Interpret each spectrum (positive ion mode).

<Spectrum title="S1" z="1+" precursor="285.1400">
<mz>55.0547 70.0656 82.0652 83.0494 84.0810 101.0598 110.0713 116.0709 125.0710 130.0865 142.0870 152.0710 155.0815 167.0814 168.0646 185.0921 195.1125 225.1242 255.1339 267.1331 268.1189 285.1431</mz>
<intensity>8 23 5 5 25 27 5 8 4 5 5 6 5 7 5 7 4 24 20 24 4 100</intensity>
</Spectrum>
Fragments with one fitting formula: 152.0710 C8H10NO2+, 142.0870 C7H12NO2+, 130.0865 C6H12NO2+, 116.0709 C5H10NO2+, 84.0810 C5H10N+, 83.0494 C5H7O+, 82.0652 C5H8N+, 70.0656 C4H8N+, 55.0547 C4H7+. Possible markers: 84.0810 (lysine or pipecolate immonium), 70.0656 (proline immonium). Elutes at 23 s.

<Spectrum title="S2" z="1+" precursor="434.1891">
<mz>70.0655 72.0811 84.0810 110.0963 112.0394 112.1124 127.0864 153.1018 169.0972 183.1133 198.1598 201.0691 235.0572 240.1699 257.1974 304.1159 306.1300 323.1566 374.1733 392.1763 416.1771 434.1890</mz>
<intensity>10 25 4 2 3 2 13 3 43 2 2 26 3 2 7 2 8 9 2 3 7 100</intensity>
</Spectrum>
Ion C17H32N5O4S2+, likely [M+H]+ of C17H31N5O4S2; structure open. Class: Carboxylic acids and derivatives. (p = 0.85). Elutes at 23 s.
Annotated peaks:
70.0655 = C4H8N+
72.0811 = C4H10N+
84.0810 = C5H10N+
110.0963 = C7H12N+
112.0394 = C5H6NO2+
112.1124 = C7H14N+
127.0864 = C6H11N2O+
153.1018 = C8H13N2O+
169.0972 = C8H13N2O2+
183.1133 = C9H15N2O2+
198.1598 = C10H20N3O+
240.1699 = C12H22N3O2+ (loss of C5H10N2O2S2)
257.1974 = C12H25N4O2+ (loss of C5H7NO2S2)
304.1159 = C12H22N3O2S2+ (loss of C5H10N2O2)
306.1300 = C12H24N3O2S2+ (loss of C5H8N2O2)
323.1566 = C12H27N4O2S2+ (loss of C5H5NO2)
416.1771 = C17H30N5O3S2+ (loss of H2O)
434.1890 = precursor

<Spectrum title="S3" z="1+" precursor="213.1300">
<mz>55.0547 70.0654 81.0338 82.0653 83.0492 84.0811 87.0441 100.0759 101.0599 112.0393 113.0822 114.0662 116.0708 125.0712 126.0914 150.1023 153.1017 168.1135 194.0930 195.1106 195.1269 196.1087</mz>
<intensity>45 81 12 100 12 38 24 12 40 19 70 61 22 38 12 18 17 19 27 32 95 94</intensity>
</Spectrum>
Fragments with one fitting formula: 83.0492 C5H7O+, 81.0338 C5H5O+, 55.0547 C4H7+. Elutes at 23 s.

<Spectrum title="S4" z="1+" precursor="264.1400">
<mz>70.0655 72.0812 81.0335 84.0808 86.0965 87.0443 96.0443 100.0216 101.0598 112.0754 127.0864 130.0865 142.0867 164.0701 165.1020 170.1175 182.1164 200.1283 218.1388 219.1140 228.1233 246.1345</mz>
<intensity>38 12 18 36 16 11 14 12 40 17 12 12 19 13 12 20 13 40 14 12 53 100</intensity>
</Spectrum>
Fragments with one fitting formula: 142.0867 C7H12NO2+, 96.0443 C5H6NO+, 86.0965 C5H12N+, 84.0808 C5H10N+, 81.0335 C5H5O+, 72.0812 C4H10N+, 70.0655 C4H8N+. Possible markers: 86.0965 (leucine or isoleucine immonium), 84.0808 (lysine or pipecolate immonium), 70.0655 (proline immonium). Elutes at 23 s.

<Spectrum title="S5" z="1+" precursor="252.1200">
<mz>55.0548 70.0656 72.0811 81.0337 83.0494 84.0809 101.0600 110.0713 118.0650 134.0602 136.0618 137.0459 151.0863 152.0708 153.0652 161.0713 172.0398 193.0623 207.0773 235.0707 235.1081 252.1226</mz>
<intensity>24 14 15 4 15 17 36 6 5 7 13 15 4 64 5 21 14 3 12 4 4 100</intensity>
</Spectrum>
Ion C13H18NO4+, likely [M+H]+ of C13H17NO4; structure open. (p = 0.72). Elutes at 24 s.
Annotated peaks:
55.0548 = C4H7+ (loss of C9H11NO4)
70.0656 = C4H8N+ (loss of C9H10O4)
72.0811 = C4H10N+ (loss of C9H8O4)
81.0337 = C5H5O+ (loss of C8H13NO3)
83.0494 = C5H7O+ (loss of C8H11NO3)
84.0809 = C5H10N+ (loss of C8H8O4)
101.0600 = C5H9O2+ (loss of C8H9NO2)
118.0650 = C8H8N+ (loss of C5H10O4)
134.0602 = C8H8NO+ (loss of C5H10O3)
152.0708 = C8H10NO2+ (loss of C5H8O2)
172.0398 = C10H6NO2+ (loss of C3H12O2)
252.1226 = precursor

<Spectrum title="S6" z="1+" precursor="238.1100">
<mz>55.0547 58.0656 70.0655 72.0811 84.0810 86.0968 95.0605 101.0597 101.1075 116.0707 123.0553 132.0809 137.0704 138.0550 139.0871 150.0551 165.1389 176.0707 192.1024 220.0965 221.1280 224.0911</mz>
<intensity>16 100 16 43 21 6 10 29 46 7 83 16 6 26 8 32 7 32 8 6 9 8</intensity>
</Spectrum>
Fragments with one fitting formula: 132.0809 C9H10N+, 116.0707 C5H10NO2+, 101.0597 C5H9O2+, 95.0605 C5H7N2+, 86.0968 C5H12N+, 84.0810 C5H10N+, 72.0811 C4H10N+, 70.0655 C4H8N+, 58.0656 C3H8N+, 55.0547 C4H7+. Possible markers: 84.0810 (lysine or pipecolate immonium), 70.0655 (proline immonium). Formula candidates: C12H17ClN3+ (62% of fragment height). Elutes at 24 s.

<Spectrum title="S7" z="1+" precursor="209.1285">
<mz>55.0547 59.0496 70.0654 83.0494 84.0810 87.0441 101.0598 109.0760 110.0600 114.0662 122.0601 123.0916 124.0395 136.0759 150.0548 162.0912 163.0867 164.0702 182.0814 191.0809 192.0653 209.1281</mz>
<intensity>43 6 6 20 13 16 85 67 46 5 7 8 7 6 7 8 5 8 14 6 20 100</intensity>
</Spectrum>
Ion formula probably C11H17N2O2+. (p = 0.84). Elutes at 24 s.
Annotated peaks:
55.0547 = C4H7+ (loss of C7H10N2O2)
59.0496 = C3H7O+ (loss of C8H10N2O)
70.0654 = C4H8N+ (loss of C7H9NO2)
83.0494 = C5H7O+ (loss of C6H10N2O)
84.0810 = C5H10N+ (loss of C6H7NO2)
87.0441 = C4H7O2+ (loss of C7H10N2)
101.0598 = C5H9O2+ (loss of C6H8N2)
109.0760 = C6H9N2+ (loss of C5H8O2)
110.0600 = C6H8NO+ (loss of C5H9NO)
122.0601 = C7H8NO+ (loss of C4H9NO)
123.0916 = C7H11N2+ (loss of C4H6O2)
124.0395 = C6H6NO2+ (loss of C5H11N)
136.0759 = C8H10NO+ (loss of C3H7NO)
150.0548 = C8H8NO2+ (loss of C3H9N)
162.0912 = C10H12NO+ (loss of CH5NO)
163.0867 = C9H11N2O+ (loss of C2H6O)
164.0702 = C9H10NO2+ (loss of C2H7N)
209.1281 = precursor

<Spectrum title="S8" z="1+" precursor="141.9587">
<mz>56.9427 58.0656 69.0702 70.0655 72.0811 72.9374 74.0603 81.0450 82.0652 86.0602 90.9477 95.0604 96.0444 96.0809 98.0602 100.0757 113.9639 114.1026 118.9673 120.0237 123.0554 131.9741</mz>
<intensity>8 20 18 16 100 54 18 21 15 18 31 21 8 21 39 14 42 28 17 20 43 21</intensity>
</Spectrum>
Likely iron adduct ion: FeC3H4NO2+. A better scan would help confirm this. (p = 0.94). Elutes at 24 s.

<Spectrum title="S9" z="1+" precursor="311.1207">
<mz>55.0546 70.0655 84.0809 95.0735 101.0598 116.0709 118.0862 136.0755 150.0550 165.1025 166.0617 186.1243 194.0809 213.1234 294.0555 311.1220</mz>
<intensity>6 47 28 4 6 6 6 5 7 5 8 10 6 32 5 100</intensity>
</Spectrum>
Ion formula probably C12H20N2NaO6+. Another ion of the same compound would help confirm this. (p = 0.71). Elutes at 24 s.
Annotated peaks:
55.0546 = C4H7+
70.0655 = C4H8N+
84.0809 = C5H10N+
101.0598 = C5H9O2+
116.0709 = C5H10NO2+ (loss of C7H10NNaO4)
118.0862 = C5H12NO2+ (loss of C7H8NNaO4)
136.0755 = C8H10NO+ (loss of C4H10NNaO5)
150.0550 = C8H8NO2+ (loss of C4H12NNaO4)
165.1025 = C9H13N2O+ (loss of C3H7NaO5)
166.0617 = C9H10O3+•
194.0809 = C10H12NO3+ (loss of C2H8NNaO3)
213.1234 = C10H17N2O3+ (loss of C2H3NaO3)
311.1220 = precursor

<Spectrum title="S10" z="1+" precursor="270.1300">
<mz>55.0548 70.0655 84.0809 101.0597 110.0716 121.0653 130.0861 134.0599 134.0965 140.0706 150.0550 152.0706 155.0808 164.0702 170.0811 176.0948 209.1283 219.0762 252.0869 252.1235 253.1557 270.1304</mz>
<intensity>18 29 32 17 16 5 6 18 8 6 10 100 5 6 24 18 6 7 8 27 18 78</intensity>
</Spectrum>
Ion formula probably C11H21NNaO5+. Another ion of the same compound would help confirm this. (p = 0.54). Elutes at 25 s.
Annotated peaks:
55.0548 = C4H7+
70.0655 = C4H8N+
84.0809 = C5H10N+ (loss of C6H11NaO5)
101.0597 = C5H9O2+ (loss of C6H12NNaO3)
121.0653 = C8H9O+ (loss of C3H12NNaO4)
130.0861 = C6H12NO2+ (loss of C5H9NaO3)
134.0599 = C8H8NO+ (loss of C3H13NaO4)
134.0965 = C9H12N+ (loss of C2H9NaO5)
140.0706 = C7H10NO2+ (loss of C4H11NaO3)
150.0550 = C8H8NO2+ (loss of C3H13NaO3)
152.0706 = C8H10NO2+ (loss of C3H11NaO3)
164.0702 = C9H10NO2+ (loss of C2H11NaO3)
170.0811 = C8H12NO3+ (loss of C3H9NaO2)
270.1304 = precursor

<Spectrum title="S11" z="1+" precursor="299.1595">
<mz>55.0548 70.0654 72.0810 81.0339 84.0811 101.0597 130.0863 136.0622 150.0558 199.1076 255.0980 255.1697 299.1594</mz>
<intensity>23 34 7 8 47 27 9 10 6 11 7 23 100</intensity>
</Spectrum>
Ion formula probably C14H23N2O5+. Class: Carboxylic acids and derivatives. (p = 0.84). Elutes at 25 s.
Annotated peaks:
55.0548 = C4H7+
70.0654 = C4H8N+
72.0810 = C4H10N+
81.0339 = C5H5O+
84.0811 = C5H10N+
101.0597 = C5H9O2+ (loss of C9H14N2O3)
130.0863 = C6H12NO2+ (loss of C8H11NO3)
136.0622 = C7H8N2O+•
150.0558 = C8H8NO2+ (loss of C6H15NO3)
199.1076 = C9H15N2O3+ (loss of C5H8O2)
255.0980 = C11H15N2O5+ (loss of C3H8)
255.1697 = C13H23N2O3+ (loss of CO2)
299.1594 = precursor

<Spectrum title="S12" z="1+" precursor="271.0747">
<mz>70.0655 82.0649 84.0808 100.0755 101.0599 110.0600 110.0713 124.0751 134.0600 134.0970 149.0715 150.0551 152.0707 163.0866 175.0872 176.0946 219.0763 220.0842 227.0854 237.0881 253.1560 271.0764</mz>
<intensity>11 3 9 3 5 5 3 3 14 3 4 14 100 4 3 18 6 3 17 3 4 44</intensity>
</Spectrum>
Ion formula probably C11H15N2O4S+. (p = 0.72). Elutes at 26 s.
Possible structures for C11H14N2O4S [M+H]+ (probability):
Cc1ncc(CO)c(C2NC(C(=O)O)CS2)c1O (0.33)
none of these (0.67)
Annotated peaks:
70.0655 = C4H8N+
84.0808 = C5H10N+ (loss of C6H5NO4S)
101.0599 = C5H9O2+ (loss of C6H6N2O2S)
110.0600 = C6H8NO+ (loss of C5H7NO3S)
134.0600 = C8H8NO+ (loss of C3H7NO3S)
149.0715 = C8H9N2O+ (loss of C3H6O3S)
150.0551 = C8H8NO2+ (loss of C3H7NO2S)
152.0707 = C8H10NO2+ (loss of C3H5NO2S)
176.0946 = C10H12N2O+•
219.0763 = C11H11N2O3+ (loss of H4OS)
227.0854 = C10H15N2O2S+ (loss of CO2)
271.0764 = precursor

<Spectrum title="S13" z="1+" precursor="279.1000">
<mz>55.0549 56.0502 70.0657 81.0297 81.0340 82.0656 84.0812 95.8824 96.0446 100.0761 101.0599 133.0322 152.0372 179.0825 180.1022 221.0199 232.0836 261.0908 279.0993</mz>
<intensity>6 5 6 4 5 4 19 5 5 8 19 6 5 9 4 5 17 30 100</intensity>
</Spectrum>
Ion C10H19N2O5S+, likely [M+H]+ of C10H18N2O5S; structure open. Class: Carboxylic acids and derivatives. A better scan would help confirm this. (p = 0.70). Elutes at 26 s.
Possible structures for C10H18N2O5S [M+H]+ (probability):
gamma-Glutamylmethionine, CSCCC(NC(=O)CCC(N)C(=O)O)C(=O)O (0.15)
Met-Glu, CSCCC(N)C(=O)NC(CCC(=O)O)C(=O)O (0.11)
none of these (0.74)
Annotated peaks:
55.0549 = C4H7+
56.0502 = C3H6N+
70.0657 = C4H8N+
81.0340 = C5H5O+ (loss of C5H14N2O4S)
82.0656 = C5H8N+ (loss of C5H11NO5S)
84.0812 = C5H10N+ (loss of C5H9NO5S)
96.0446 = C5H6NO+ (loss of C5H13NO4S)
100.0761 = C5H10NO+ (loss of C5H9NO4S)
101.0599 = C5H9O2+ (loss of C5H10N2O3S)
133.0322 = C5H9O2S+ (loss of C5H10N2O3)
152.0372 = C4H10NO3S+ (loss of C6H9NO2)
179.0825 = C9H11N2O2+ (loss of CH8O3S)
180.1022 = C10H14NO2+ (loss of H5NO3S)
261.0908 = C10H17N2O4S+ (loss of H2O)
279.0993 = precursor

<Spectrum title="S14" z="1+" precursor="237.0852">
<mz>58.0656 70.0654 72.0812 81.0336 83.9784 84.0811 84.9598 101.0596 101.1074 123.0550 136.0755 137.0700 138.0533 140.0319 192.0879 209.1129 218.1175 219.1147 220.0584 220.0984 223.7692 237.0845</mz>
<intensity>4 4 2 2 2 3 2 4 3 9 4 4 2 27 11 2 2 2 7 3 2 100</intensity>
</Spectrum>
Ion formula probably C9H14N2NaO4+. Class: Carboxylic acids and derivatives. (p = 0.70). Elutes at 27 s.
Annotated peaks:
58.0656 = C3H8N+ (loss of C6H6NNaO4)
70.0654 = C4H8N+ (loss of C5H6NNaO4)
72.0812 = C4H10N+ (loss of C5H4NNaO4)
81.0336 = C5H5O+ (loss of C4H9N2NaO3)
84.0811 = C5H10N+ (loss of C4H4NNaO4)
101.0596 = C5H9O2+ (loss of C4H5N2NaO2)
101.1074 = C5H13N2+ (loss of C4HNaO4)
123.0550 = C6H7N2O+ (loss of C3H7NaO3)
136.0755 = C8H10NO+ (loss of CH4NNaO3)
137.0700 = C7H9N2O+ (loss of C2H5NaO3)
138.0533 = C5H9NNaO2+ (loss of C4H5NO2)
140.0319 = C4H7NNaO3+ (loss of C5H7NO)
220.0584 = C9H11NNaO4+ (loss of NH3)
237.0845 = precursor

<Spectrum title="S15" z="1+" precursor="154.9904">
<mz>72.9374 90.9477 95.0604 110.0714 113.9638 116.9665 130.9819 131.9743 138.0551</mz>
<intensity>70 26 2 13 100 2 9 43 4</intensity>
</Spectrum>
Likely inorganic or metal-containing ion. (p = 0.80). Elutes at 28 s.

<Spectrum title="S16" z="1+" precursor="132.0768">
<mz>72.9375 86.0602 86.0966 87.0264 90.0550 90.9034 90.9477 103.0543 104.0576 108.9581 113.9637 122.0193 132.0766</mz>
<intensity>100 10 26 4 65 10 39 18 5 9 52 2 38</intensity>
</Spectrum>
Composition C4H10N3O2+; not identified further. Some main peaks are unassigned, so the spectrum may be mixed. Elutes at 29 s.

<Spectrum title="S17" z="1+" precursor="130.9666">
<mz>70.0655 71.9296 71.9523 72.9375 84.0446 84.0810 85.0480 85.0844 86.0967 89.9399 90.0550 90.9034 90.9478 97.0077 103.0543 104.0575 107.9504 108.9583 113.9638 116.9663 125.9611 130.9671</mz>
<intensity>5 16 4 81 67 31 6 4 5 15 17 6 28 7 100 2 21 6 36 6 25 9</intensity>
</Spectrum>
Likely iron adduct ion: FeC2H5NO2+. (p = 0.97). Elutes at 29 s.

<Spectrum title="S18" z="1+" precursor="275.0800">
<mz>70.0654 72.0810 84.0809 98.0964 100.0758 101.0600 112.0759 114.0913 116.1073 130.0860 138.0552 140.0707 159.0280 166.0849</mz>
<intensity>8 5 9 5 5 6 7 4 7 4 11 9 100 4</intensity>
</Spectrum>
Fragments with one fitting formula: 140.0707 C7H10NO2+, 138.0552 C7H8NO2+, 116.1073 C6H14NO+, 112.0759 C6H10NO+, 101.0600 C5H9O2+, 100.0758 C5H10NO+, 84.0809 C5H10N+, 72.0810 C4H10N+, 70.0654 C4H8N+. Formula candidates: C9H15N4O4S+ (100% of fragment height). Elutes at 29 s.

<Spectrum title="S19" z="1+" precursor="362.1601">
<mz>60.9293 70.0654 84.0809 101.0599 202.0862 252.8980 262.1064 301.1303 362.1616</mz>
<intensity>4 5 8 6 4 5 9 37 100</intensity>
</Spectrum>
Formula candidates: C19H24NO6+ (82% of fragment height). If C19H24NO6+: fragments: 262.1064 C14H16NO4+, 202.0862 C12H12NO2+, 101.0599 C5H9O2+. Elutes at 30 s.

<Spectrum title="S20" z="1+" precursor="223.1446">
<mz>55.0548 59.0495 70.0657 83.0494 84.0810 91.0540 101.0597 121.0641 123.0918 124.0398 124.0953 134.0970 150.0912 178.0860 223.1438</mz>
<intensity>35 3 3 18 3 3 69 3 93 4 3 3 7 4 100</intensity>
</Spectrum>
Ion formula probably C12H19N2O2+. (p = 0.84). Elutes at 30 s.
Annotated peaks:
55.0548 = C4H7+ (loss of C8H12N2O2)
83.0494 = C5H7O+ (loss of C7H12N2O)
101.0597 = C5H9O2+ (loss of C7H10N2)
123.0918 = C7H11N2+ (loss of C5H8O2)
124.0398 = C6H6NO2+ (loss of C6H13N)
150.0912 = C9H12NO+ (loss of C3H7NO)
178.0860 = C10H12NO2+ (loss of C2H7N)
223.1438 = precursor

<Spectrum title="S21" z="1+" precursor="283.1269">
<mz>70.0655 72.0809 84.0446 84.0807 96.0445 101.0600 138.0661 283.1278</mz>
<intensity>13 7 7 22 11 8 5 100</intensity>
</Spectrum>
Ion formula probably C11H20N2NaO5+. Another ion of the same compound would help confirm this. (p = 0.56). Elutes at 30 s.
Annotated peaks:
70.0655 = C4H8N+
72.0809 = C4H10N+
84.0446 = C4H6NO+ (loss of C7H14NNaO4)
84.0807 = C5H10N+ (loss of C6H10NNaO5)
96.0445 = C5H6NO+ (loss of C6H14NNaO4)
101.0600 = C5H9O2+ (loss of C6H11N2NaO3)
283.1278 = precursor

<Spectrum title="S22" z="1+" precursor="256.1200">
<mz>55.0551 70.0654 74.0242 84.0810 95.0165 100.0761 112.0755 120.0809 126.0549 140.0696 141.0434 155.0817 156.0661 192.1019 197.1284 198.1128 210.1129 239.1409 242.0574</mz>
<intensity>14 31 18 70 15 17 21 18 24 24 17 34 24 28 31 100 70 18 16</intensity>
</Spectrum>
Fragments with one fitting formula: 156.0661 C7H10NO3+, 120.0809 C8H10N+, 100.0761 C5H10NO+, 84.0810 C5H10N+, 74.0242 C2H4NO2+, 70.0654 C4H8N+. Possible markers: 120.0809 (phenylalanine immonium), 84.0810 (lysine or pipecolate immonium), 70.0654 (proline immonium). Elutes at 31 s.

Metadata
Species: Rattus
MS platform: Q Exactive
Preparation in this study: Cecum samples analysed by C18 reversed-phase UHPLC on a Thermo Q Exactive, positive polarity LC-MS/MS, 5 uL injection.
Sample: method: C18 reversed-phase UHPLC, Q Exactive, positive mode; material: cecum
Data set: SEED - Rat Cecum
